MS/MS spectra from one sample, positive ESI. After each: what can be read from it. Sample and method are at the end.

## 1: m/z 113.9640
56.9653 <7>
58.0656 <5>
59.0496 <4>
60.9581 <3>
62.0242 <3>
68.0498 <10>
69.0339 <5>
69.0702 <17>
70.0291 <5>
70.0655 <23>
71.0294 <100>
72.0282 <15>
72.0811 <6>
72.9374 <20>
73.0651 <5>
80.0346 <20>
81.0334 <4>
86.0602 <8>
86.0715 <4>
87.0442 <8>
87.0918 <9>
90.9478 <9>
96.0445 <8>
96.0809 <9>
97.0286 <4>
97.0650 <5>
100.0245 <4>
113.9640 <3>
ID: No confident formula. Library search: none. Eluted at 0.8 min.

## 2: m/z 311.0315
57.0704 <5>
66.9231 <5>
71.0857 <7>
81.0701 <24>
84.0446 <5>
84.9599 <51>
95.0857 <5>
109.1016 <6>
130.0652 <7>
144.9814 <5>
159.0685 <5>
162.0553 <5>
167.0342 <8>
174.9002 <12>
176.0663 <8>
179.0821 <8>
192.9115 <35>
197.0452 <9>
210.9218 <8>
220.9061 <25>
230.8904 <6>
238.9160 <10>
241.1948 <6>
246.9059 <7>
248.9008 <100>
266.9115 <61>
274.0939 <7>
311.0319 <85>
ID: Reads as inorganic or metal-containing ion. Estimated probability 0.80. Eluted at 1.1 min.

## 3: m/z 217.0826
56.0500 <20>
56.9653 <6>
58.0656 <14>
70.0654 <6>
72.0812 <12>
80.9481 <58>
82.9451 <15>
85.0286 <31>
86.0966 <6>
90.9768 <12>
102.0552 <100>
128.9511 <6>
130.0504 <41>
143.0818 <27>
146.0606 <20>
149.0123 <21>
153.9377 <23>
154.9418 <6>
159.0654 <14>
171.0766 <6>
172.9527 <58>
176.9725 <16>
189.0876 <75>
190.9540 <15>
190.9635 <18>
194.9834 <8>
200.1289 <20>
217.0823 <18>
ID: C8H13N2O5+; most likely C8H12N2O5 as [M+H]+. No structure assigned. Class: Carboxylic acids and derivatives. Estimated probability 0.78. Eluted at 1.2 min.
Peak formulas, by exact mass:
- m/z 217.0823 precursor
- m/z 189.0876 C7H13N2O4+ (loss of CO)
- m/z 171.0766 C7H11N2O3+ (loss of CH2O2)
- m/z 159.0654 C7H11O4+ (loss of CH2N2O)
- m/z 143.0818 C6H11N2O2+ (loss of C2H2O3)
- m/z 130.0504 C5H8NO3+ (loss of C3H5NO2)
- m/z 102.0552 C4H8NO2+
- m/z 86.0966 C5H12N+
- m/z 85.0286 C4H5O2+
- m/z 72.0812 C4H10N+
- m/z 70.0654 C4H8N+
- m/z 58.0656 C3H8N+
- m/z 56.0500 C3H6N+
Structure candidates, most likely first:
- 2-[4-(carboxymethyl)-3-oxopiperazin-1-yl]acetic acid, O=C(O)CN1CCN(CC(=O)O)C(=O)C1 as [M+H]+, p=18%
- Ethylenediaminetriacetic acid, O=C(O)CNCCN(CC(=O)O)CC(=O)O as [M+H-H2O]+, p=7%
- other, p=75%

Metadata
Organism: Mus musculus
Instrument: Q Exactive
Preparation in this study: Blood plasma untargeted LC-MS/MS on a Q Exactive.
Sample: material: blood plasma; time: 10 weeks
Project: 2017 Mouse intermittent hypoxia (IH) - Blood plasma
Keywords: intermittent hypoxia, Blood plasma
Accession: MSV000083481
